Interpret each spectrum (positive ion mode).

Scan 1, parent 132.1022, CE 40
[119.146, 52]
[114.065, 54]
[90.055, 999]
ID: Likely formula C6H13NO2 ([M+H]+, ion C6H14NO2+). Class: Carboxylic acids and derivatives. Confidence 0.89. The spectrum may be mixed. Elutes at 541 s.
Assigned peaks: m/z 90.055 C3H8NO2+
Possible structures for C6H13NO2 [M+H]+ (probability): 6% propan-2-yl (2S)-2-aminopropanoate, CC(C)OC(=O)C(C)N; 4% propan-2-yl N,N-dimethylcarbamate, CC(C)OC(=O)N(C)C; 90% none of these

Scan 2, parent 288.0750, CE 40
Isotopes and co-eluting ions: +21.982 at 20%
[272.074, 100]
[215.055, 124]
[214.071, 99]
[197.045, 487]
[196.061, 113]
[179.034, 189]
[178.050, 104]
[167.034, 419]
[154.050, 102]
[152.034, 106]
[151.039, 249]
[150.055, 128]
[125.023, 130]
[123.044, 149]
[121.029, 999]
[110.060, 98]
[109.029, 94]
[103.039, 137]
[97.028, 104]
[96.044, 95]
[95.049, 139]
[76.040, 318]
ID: Likely formula C8H17NO8S ([M+H]+, ion C8H18NO8S+). A better scan would help confirm this. Confidence 0.91. Elutes at 541 s.
Assigned peaks: m/z 154.050 C7H8NO3+; m/z 152.034 C7H6NO3+; m/z 151.039 C8H7O3+; m/z 150.055 C8H8NO2+; m/z 125.023 C6H5O3+; m/z 123.044 C7H7O2+; m/z 121.029 C7H5O2+; m/z 110.060 C6H8NO+; m/z 109.029 C6H5O2+; m/z 103.039 C4H7O3+; m/z 97.028 C5H5O2+; m/z 96.044 C5H6NO+; m/z 95.049 C6H7O+; m/z 76.040 C2H6NO2+
Possible structures for C8H17NO8S [M+H]+ (probability): 21% O=C(CNCCS(=O)(=O)O)C(O)C(O)C(O)CO; 11% O=CC(NCCS(=O)(=O)O)C(O)C(O)C(O)CO (in silico); 68% none of these

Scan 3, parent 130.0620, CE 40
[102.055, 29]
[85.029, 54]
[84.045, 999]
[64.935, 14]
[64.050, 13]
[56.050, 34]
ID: The ion is C4H8N3O2+. The spectrum may be mixed. Elutes at 541 s.

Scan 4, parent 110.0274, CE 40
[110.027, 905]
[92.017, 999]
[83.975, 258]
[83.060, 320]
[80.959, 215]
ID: [M+H]+ of C2H7NO2S; probably Hypotaurine, NCCS(=O)O or a near isomer. Confidence 0.80. Elutes at 541 s.
Assigned peaks: m/z 110.027 C2H8NO2S+ precursor; m/z 92.017 C2H6NOS+
Possible structures for C2H7NO2S [M+H]+ (probability): 48% Hypotaurine, NCCS(=O)O; 5% 2-amino-1-sulfanylethane-1,1-diol, NCC(O)(O)S; 47% none of these

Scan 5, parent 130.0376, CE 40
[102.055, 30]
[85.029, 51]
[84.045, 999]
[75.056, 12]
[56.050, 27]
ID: Small ions: 85.029 C4H5O2+, 84.045 C4H6NO+. Commonly read as 84.045 (glutamate or glutamine fragment), though other structures fit. No formula scored well. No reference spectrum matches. The spectrum may be mixed. Elutes at 542 s.

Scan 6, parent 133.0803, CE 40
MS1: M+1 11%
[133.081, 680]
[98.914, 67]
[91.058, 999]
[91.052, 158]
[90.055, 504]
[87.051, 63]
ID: The ion is C4H10N3O2+. The selected precursor is its M+1 isotope peak. Elutes at 542 s.

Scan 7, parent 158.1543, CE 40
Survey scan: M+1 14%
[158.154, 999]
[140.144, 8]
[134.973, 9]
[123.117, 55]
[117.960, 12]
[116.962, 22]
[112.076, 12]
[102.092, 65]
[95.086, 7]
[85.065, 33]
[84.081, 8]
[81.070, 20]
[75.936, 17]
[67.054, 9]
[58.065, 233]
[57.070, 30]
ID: [M+H]+ of C9H19NO, probably 2,2,6,6-Tetramethyl-4-piperidinol, CC1(C)CC(O)CC(C)(C)N1. Confidence 0.76. Elutes at 543 s.
Assigned peaks: m/z 158.154 C9H20NO+ precursor; m/z 123.117 C9H15+; m/z 102.092 C5H12NO+; m/z 85.065 C5H9O+; m/z 81.070 C6H9+; m/z 58.065 C3H8N+; m/z 57.070 C4H9+
Possible structures for C9H19NO [M+H]+ (probability): 76% 2,2,6,6-Tetramethyl-4-piperidinol, CC1(C)CC(O)CC(C)(C)N1; 24% none of these

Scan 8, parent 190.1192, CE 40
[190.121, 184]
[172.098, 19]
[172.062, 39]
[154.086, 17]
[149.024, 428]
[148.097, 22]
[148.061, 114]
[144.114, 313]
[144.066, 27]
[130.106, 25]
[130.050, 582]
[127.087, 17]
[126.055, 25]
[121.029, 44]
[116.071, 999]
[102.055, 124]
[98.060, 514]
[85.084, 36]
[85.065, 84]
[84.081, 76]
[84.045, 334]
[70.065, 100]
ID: Likely formula C7H15N3O3 ([M+H]+, ion C7H16N3O3+). Confidence 0.85. The spectrum may be mixed. Elutes at 541 s.
Assigned peaks: m/z 190.121 C7H16N3O3+ precursor; m/z 144.114 C6H14N3O+; m/z 130.050 C5H8NO3+; m/z 116.071 C5H10NO2+; m/z 102.055 C4H8NO2+; m/z 98.060 C5H8NO+; m/z 85.065 C5H9O+; m/z 84.081 C5H10N+; m/z 84.045 C4H6NO+; m/z 70.065 C4H8N+

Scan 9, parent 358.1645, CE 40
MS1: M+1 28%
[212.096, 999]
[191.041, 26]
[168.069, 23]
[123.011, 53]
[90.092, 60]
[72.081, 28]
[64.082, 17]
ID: Small ions: 90.092 C4H12NO+. No formula scored well. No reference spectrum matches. Elutes at 541 s.

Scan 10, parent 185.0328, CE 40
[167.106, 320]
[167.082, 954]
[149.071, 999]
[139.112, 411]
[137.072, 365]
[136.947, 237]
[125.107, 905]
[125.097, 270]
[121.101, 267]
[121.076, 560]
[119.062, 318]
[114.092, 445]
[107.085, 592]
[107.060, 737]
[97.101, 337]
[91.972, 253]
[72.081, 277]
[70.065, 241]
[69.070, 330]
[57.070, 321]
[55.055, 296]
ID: Best ion formula, uncertain: C5H10KN2O3+. Another ion of the same compound would help confirm this. Some main peaks are unassigned, so the spectrum may be mixed. Elutes at 542 s.

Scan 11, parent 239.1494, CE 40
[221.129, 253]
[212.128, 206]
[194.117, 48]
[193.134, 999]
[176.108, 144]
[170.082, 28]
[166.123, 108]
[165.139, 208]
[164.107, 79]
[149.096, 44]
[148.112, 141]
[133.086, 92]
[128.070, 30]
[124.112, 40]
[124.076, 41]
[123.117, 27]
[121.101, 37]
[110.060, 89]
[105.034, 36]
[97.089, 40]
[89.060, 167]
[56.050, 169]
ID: Best ion formula, uncertain: C10H23O6+. This spectrum alone may not be enough to confirm it. Some main peaks are unassigned, so the spectrum may be mixed. The spectrum may be mixed. Elutes at 543 s.

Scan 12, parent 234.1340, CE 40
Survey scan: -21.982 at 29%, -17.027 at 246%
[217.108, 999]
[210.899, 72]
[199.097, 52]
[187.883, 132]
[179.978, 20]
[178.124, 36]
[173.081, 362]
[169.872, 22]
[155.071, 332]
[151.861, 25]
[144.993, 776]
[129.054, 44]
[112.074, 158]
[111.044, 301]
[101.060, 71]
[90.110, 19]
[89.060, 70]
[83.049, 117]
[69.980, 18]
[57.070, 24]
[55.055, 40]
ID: [M+NH4]+ of C10H16O5; probably Lactone G (AA-DEG), O=C1CCCCC(=O)OCCOCCO1 or a near isomer. Confidence 0.76. Elutes at 543 s.
Assigned peaks: m/z 217.108 C10H17O5+; m/z 199.097 C10H15O4+; m/z 173.081 C8H13O4+; m/z 155.071 C8H11O3+; m/z 129.054 C6H9O3+; m/z 111.044 C6H7O2+; m/z 101.060 C5H9O2+; m/z 89.060 C4H9O2+; m/z 83.049 C5H7O+; m/z 55.055 C4H7+
Possible structures for C10H16O5 [M+NH4]+ (probability): 39% Lactone G (AA-DEG), O=C1CCCCC(=O)OCCOCCO1; 3% 9,10-dimethyl-1,4,7-trioxacycloundecane-8,11-dione, CC1C(=O)OCCOCCOC(=O)C1C; 58% none of these

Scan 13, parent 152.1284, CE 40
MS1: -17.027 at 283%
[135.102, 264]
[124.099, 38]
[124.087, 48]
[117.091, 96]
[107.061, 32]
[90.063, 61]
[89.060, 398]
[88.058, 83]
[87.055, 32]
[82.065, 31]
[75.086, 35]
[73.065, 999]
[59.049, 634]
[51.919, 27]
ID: Tentatively 2-(2-Ethoxyethoxy)ethanol, CCOCCOCCO or a related isomer (C6H14O3, [M+NH4]+). Class: Organooxygen compounds. Confidence 0.52. Elutes at 543 s.
Assigned peaks: m/z 135.102 C6H15O3+; m/z 117.091 C6H13O2+; m/z 89.060 C4H9O2+; m/z 73.065 C4H9O+; m/z 59.049 C3H7O+
Possible structures for C6H14O3 [M+NH4]+ (probability): 47% 2-(2-Ethoxyethoxy)ethanol, CCOCCOCCO; 53% none of these

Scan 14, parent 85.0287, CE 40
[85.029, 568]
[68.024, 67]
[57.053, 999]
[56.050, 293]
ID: Best ion formula, uncertain: C4H5O2+. The spectrum may be mixed. Elutes at 541 s.

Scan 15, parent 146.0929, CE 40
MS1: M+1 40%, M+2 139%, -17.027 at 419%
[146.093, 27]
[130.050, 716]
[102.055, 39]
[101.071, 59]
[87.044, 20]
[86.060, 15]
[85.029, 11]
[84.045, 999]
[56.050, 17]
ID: Small ions: 101.071 C4H9N2O+, 84.045 C4H6NO+. Commonly read as 84.045 (glutamate or glutamine fragment), though other structures fit. No formula scored well. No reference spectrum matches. Elutes at 542 s.

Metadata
Acquired on: Thermo Q Exactive HF-X Orbitrap
Method: positive ion data-dependent MS/MS
Run type: pooled QC
Run details: chromatography: HILIC; SeQuant ZIC- pHILIC (150 x 2.1mm,5um); material: Blood (serum)
Dataset: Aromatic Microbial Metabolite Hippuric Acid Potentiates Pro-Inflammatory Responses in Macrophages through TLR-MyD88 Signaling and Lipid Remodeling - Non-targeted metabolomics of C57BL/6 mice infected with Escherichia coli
